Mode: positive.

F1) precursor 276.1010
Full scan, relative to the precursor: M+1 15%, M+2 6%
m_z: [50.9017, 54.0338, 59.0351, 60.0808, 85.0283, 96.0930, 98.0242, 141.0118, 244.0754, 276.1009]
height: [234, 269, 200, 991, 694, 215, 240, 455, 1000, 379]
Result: Best ion formula, uncertain: C10H18N3O4S+. This scan alone may not settle the call. Retention time: 2.9 min. CE 50.
Annotated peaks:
  276.1009 precursor
  244.0754 C9H14N3O3S+
  141.0118 C5H5N2OS+
  98.0242 C4H4NO2+
  85.0283 C4H5O2+
  60.0808 C3H10N+
  54.0338 C3H4N+

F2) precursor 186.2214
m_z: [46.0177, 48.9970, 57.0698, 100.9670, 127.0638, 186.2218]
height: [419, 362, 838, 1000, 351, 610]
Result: The ion is C12H28N+. Much of the strong signal is not assigned to this ion. The spectrum may be mixed. Retention time: 2.9 min. CE 50.

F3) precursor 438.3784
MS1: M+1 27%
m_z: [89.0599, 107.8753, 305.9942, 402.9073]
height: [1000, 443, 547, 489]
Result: Best ion formula, uncertain: C23H52NO6+. This scan alone may not settle the call. Much of the strong signal is not assigned to this ion. Retention time: 2.9 min. CE 50.

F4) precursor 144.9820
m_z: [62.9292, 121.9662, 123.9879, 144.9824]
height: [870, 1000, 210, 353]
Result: Likely inorganic or metal-containing ion. Retention time: 2.9 min. CE 50.

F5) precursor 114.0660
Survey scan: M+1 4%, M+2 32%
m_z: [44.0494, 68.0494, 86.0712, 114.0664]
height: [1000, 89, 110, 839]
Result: [M+H]+ of C4H7N3O, probably Creatinine, CN1CC(=O)NC1=N. Class: Carboxylic acids and derivatives. Retention time: 2.9 min. CE 50.
Annotated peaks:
  114.0664 precursor
  86.0712 C3H8N3+
  44.0494 C2H6N+
Structure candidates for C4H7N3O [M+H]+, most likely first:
  Creatinine, CN1CC(=O)NC1=N 0.84
  other 0.16

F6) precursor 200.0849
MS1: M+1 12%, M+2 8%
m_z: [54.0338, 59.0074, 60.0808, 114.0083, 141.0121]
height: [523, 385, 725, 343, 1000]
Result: Best ion formula, uncertain: C8H14N3OS+. Class: Azoles. Retention time: 2.9 min. CE 50.
Annotated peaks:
  141.0121 C5H5N2OS+
  60.0808 C3H10N+
  54.0338 C3H4N+

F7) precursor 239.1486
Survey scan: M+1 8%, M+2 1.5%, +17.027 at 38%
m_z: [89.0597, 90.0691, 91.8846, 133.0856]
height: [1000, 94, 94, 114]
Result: [M+H]+ of C10H22O6; best candidate, uncertain: pentaethylene glycol, OCCOCCOCCOCCOCCO. Retention time: 2.9 min. CE 50.
Annotated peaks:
  133.0856 C6H13O3+
  89.0597 C4H9O2+
Structure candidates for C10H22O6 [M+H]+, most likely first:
  pentaethylene glycol, OCCOCCOCCOCCOCCO 0.52
  other 0.48

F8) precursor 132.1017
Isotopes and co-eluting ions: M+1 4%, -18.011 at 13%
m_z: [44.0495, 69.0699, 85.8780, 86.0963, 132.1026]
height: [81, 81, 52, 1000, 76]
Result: Likely Leucine, CC(C)CC(N)C(=O)O or a close isomer (C6H13NO2, [M+H]+). Class: Carboxylic acids and derivatives. Retention time: 2.9 min. CE 50.
Annotated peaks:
  132.1026 precursor
  86.0963 C5H12N+
  69.0699 C5H9+
  44.0495 C2H6N+
Structure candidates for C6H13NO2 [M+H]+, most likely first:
  Leucine, CC(C)CC(N)C(=O)O 0.82
  other 0.18

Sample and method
MS platform: Thermo Orbitrap Exploris 240
Run type: pooled QC
Run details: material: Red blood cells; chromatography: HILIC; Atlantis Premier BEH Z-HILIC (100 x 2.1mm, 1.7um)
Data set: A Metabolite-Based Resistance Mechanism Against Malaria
